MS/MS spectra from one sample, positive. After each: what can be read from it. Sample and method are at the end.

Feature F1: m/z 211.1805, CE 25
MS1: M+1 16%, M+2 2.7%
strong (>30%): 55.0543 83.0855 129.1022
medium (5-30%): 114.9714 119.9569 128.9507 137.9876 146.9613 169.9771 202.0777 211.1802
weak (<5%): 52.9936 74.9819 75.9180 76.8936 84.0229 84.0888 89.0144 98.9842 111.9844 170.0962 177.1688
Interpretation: C12H23N2O+; most likely C12H22N2O as [M+H]+. No structure assigned. (p = 0.87). Retention 1349 s.
Peaks:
211.1802 precursor
129.1022 C6H13N2O+ (C6H10 lost)
83.0855 C6H11+ (C6H12N2O lost)
55.0543 C4H7+ (C8H16N2O lost)
Chance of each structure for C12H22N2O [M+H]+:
N,N-dicyclohexylnitrous amide, O=NN(C1CCCCC1)C1CCCCC1, p=0.52
not listed, p=0.48

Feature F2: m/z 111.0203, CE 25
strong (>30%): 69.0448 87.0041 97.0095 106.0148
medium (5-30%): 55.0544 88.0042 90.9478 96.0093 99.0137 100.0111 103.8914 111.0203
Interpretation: No confident match or formula. Retention 1379 s.

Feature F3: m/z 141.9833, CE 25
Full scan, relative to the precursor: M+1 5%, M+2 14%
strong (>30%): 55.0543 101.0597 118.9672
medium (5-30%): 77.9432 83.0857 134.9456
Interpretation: No confident match or formula. Retention 1388 s.

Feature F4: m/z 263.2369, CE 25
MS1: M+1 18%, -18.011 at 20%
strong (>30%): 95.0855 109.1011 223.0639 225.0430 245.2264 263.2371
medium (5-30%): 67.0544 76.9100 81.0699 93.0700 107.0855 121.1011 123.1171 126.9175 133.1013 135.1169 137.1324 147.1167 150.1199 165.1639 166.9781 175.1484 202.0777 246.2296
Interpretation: The ion is C18H31O+. (p = 1.00). Retention 1402 s.
Peaks:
263.2371 precursor
245.2264 C18H29+ (H2O lost)
175.1484 C13H19+ (C5H12O lost)
165.1639 C12H21+ (C6H10O lost)
147.1167 C11H15+ (C7H16O lost)
137.1324 C10H17+ (C8H14O lost)
135.1169 C10H15+ (C8H16O lost)
133.1013 C10H13+ (C8H18O lost)
123.1171 C9H15+ (C9H16O lost)
121.1011 C9H13+ (C9H18O lost)
109.1011 C8H13+ (C10H18O lost)
107.0855 C8H11+ (C10H20O lost)
95.0855 C7H11+ (C11H20O lost)
93.0700 C7H9+ (C11H22O lost)
81.0699 C6H9+ (C12H22O lost)
67.0544 C5H7+ (C13H24O lost)

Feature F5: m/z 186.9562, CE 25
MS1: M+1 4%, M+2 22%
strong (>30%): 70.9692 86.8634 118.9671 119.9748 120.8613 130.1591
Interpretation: Reads as inorganic or metal-containing ion. (p = 0.65). Retention 1418 s.

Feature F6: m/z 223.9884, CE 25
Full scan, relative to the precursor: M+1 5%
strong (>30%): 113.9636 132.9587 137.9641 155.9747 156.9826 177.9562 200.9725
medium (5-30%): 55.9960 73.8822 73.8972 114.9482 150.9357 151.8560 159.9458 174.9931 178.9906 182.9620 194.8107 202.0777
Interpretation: Reads as inorganic or metal-containing ion. (p = 0.80). Retention 1463 s.

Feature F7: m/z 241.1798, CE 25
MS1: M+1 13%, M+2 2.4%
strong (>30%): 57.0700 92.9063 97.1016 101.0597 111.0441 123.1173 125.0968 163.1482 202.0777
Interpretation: The ion is C14H25O3+. This ion alone may not settle the call. (p = 0.97). Retention 1483 s.
Peaks:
163.1482 C12H19+ (C2H6O3 lost)
125.0968 C8H13O+ (C6H12O2 lost)
123.1173 C9H15+ (C5H10O3 lost)
111.0441 C6H7O2+ (C8H18O lost)
101.0597 C5H9O2+ (C9H16O lost)
97.1016 C7H13+ (C7H12O3 lost)
57.0700 C4H9+ (C10H16O3 lost)

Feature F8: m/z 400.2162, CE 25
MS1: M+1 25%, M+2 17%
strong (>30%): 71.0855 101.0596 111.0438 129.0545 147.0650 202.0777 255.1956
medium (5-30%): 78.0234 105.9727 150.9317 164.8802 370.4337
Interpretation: Tentative formulas, best first: C16H34NO10+ (71% of fragment height). Small ions: 147.0650 C6H11O4+, 129.0545 C6H9O3+, 111.0438 C6H7O2+, 101.0596 C5H9O2+, 71.0855 C5H11+. Retention 1485 s.

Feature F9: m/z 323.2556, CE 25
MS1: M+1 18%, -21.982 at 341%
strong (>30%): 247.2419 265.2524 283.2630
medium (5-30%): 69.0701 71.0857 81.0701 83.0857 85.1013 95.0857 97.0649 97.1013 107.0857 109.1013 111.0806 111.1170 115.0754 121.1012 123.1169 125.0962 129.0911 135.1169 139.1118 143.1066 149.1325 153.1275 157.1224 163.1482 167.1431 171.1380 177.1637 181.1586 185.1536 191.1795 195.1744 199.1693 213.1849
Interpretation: Ion formula probably C18H36NaO3+. (p = 0.85). Retention 1487 s.
Peaks:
283.2630 C18H35O2+ (HNaO lost)
265.2524 C18H33O+ (H3NaO2 lost)
247.2419 C18H31+ (H5NaO3 lost)
213.1849 C13H25O2+ (C5H11NaO lost)
199.1693 C12H23O2+ (C6H13NaO lost)
195.1744 C13H23O+ (C5H13NaO2 lost)
185.1536 C11H21O2+ (C7H15NaO lost)
181.1586 C12H21O+ (C6H15NaO2 lost)
177.1637 C13H21+ (C5H15NaO3 lost)
171.1380 C10H19O2+ (C8H17NaO lost)
167.1431 C11H19O+ (C7H17NaO2 lost)
163.1482 C12H19+ (C6H17NaO3 lost)
157.1224 C9H17O2+ (C9H19NaO lost)
153.1275 C10H17O+ (C8H19NaO2 lost)
149.1325 C11H17+ (C7H19NaO3 lost)
143.1066 C8H15O2+ (C10H21NaO lost)
139.1118 C9H15O+ (C9H21NaO2 lost)
135.1169 C10H15+ (C8H21NaO3 lost)
129.0911 C7H13O2+ (C11H23NaO lost)
125.0962 C8H13O+ (C10H23NaO2 lost)
123.1169 C9H15+
121.1012 C9H13+
115.0754 C6H11O2+
111.1170 C8H15+
111.0806 C7H11O+
109.1013 C8H13+
107.0857 C8H11+
97.1013 C7H13+
97.0649 C6H9O+
95.0857 C7H11+
85.1013 C6H13+
83.0857 C6H11+
81.0701 C6H9+
71.0857 C5H11+
69.0701 C5H9+

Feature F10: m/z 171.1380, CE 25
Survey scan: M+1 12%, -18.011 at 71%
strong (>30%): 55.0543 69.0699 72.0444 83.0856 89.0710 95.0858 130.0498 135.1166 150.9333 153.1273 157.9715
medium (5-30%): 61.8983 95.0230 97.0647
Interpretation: C10H19O2+; most likely C10H18O2 as [M+H]+. No structure assigned. (p = 0.96). Retention 1491 s.
Peaks:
153.1273 C10H17O+ (H2O lost)
135.1166 C10H15+ (2 H2O lost)
97.0647 C6H9O+ (C4H10O lost)
95.0858 C7H11+ (C3H8O2 lost)
83.0856 C6H11+ (C4H8O2 lost)
69.0699 C5H9+ (C5H10O2 lost)
55.0543 C4H7+ (C6H12O2 lost)
Chance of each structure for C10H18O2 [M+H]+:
3-hexenyl butyrate, CCC=CCCOC(=O)CCC, p=0.24
delta-Decalactone, CCCCCC1CCCC(=O)O1, p=0.10
Citronellic acid, CC(C)=CCCC(C)CC(=O)O, p=0.06
3Z-Hexenyl isobutyrate, CCC=CCCOC(=O)C(C)C, p=0.04
not listed, p=0.56

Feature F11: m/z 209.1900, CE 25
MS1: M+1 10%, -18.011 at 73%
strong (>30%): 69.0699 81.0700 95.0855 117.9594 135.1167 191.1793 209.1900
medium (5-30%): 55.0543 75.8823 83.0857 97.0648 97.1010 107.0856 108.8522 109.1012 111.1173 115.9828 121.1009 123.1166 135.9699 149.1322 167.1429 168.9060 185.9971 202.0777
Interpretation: The ion is C14H25O+. (p = 1.00). Retention 1492 s.
Peaks:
209.1900 precursor
191.1793 C14H23+ (H2O lost)
167.1429 C11H19O+ (C3H6 lost)
149.1322 C11H17+ (C3H8O lost)
135.1167 C10H15+ (C4H10O lost)
123.1166 C9H15+ (C5H10O lost)
121.1009 C9H13+ (C5H12O lost)
111.1173 C8H15+ (C6H10O lost)
109.1012 C8H13+ (C6H12O lost)
107.0856 C8H11+ (C6H14O lost)
97.1010 C7H13+ (C7H12O lost)
97.0648 C6H9O+ (C8H16 lost)
95.0855 C7H11+ (C7H14O lost)
83.0857 C6H11+ (C8H14O lost)
81.0700 C6H9+ (C8H16O lost)
69.0699 C5H9+ (C9H16O lost)
55.0543 C4H7+ (C10H18O lost)

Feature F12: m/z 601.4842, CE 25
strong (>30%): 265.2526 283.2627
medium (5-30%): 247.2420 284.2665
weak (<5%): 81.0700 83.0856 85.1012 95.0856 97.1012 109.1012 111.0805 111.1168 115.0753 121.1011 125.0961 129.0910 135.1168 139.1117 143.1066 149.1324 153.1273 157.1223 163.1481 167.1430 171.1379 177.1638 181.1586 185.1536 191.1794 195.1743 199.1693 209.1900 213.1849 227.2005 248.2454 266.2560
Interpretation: Tentative formulas, best first: C38H65O5+ (89% of fragment height). The spectrum may be mixed. Retention 1493 s.

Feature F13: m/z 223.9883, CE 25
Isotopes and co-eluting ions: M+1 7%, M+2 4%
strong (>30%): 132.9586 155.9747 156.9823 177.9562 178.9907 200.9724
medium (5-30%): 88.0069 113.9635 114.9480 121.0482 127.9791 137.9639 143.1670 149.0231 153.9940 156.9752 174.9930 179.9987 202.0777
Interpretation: Reads as inorganic or metal-containing ion. (p = 0.80). Retention 1520 s.

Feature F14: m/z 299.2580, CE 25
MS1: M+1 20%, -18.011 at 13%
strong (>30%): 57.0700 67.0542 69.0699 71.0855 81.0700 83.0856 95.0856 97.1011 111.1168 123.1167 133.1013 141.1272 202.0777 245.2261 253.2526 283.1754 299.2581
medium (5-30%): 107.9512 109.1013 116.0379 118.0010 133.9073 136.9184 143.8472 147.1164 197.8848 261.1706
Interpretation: C18H35O3+; most likely C18H34O3 as [M+H]+. No structure assigned. (p = 0.86). Retention 1529 s.
Peaks:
299.2581 precursor
253.2526 C17H33O+ (CH2O2 lost)
245.2261 C18H29+ (3 H2O lost)
147.1164 C11H15+ (C7H20O3 lost)
141.1272 C9H17O+ (C9H18O2 lost)
133.1013 C10H13+ (C8H22O3 lost)
123.1167 C9H15+ (C9H20O3 lost)
111.1168 C8H15+ (C10H20O3 lost)
109.1013 C8H13+ (C10H22O3 lost)
97.1011 C7H13+
95.0856 C7H11+
83.0856 C6H11+
81.0700 C6H9+
71.0855 C5H11+
69.0699 C5H9+
67.0542 C5H7+
57.0700 C4H9+
Chance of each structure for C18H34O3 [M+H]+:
FA 18:1+1O, CCCCCCCCC1OC1CCCCCCCC(=O)O, p=0.15
not listed, p=0.85

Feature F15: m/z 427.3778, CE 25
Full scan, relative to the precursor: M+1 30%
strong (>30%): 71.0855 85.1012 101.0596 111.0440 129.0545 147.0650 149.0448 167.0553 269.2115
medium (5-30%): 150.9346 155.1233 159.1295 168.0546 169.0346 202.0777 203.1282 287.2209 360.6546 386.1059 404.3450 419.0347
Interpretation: C26H51O4+; most likely C26H50O4 as [M+H]+. No structure assigned. Class: Fatty Acyls. (p = 0.98). Retention 1545 s.
Peaks:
287.2209 C16H31O4+ (C10H20 lost)
269.2115 C16H29O3+ (C10H22O lost)
203.1282 C10H19O4+
147.0650 C6H11O4+
129.0545 C6H9O3+
111.0440 C6H7O2+
101.0596 C5H9O2+
85.1012 C6H13+
71.0855 C5H11+
Chance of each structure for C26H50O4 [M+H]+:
bis(8-methylnonyl) hexanedioate, CC(C)CCCCCCCOC(=O)CCCCC(=O)OCCCCCCCC(C)C, p=0.13
didecyl hexanedioate, CCCCCCCCCCOC(=O)CCCCC(=O)OCCCCCCCCCC, p=0.05
CC(C)CCCC(C)CCOC(=O)CCCCC(=O)OCCC(C)CCCC(C)C (in silico), p=0.04
bis(5-methyl-2-propan-2-ylhexyl) hexanedioate, CC(C)CCC(COC(=O)CCCCC(=O)OCC(CCC(C)C)C(C)C)C(C)C, p=0.04
bis(2-ethyloctyl) hexanedioate, CCCCCCC(CC)COC(=O)CCCCC(=O)OCC(CC)CCCCCC, p=0.04
not listed, p=0.70

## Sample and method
Organism or sample type: Homo sapiens
Mass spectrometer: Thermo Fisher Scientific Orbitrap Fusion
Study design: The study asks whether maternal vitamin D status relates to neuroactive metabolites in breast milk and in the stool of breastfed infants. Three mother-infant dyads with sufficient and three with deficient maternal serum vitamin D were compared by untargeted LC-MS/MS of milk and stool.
Sample: extract: methanol; material: infant stool; clinical group: maternal vitamin D deficient (25-D <20 ng/mL); vitamin d status: Low; chromatography: Reversed phase; Phenomenex Luna C18 (100 mm x 1 mm, 3-micron, 100 angstrom Pore)
Dataset: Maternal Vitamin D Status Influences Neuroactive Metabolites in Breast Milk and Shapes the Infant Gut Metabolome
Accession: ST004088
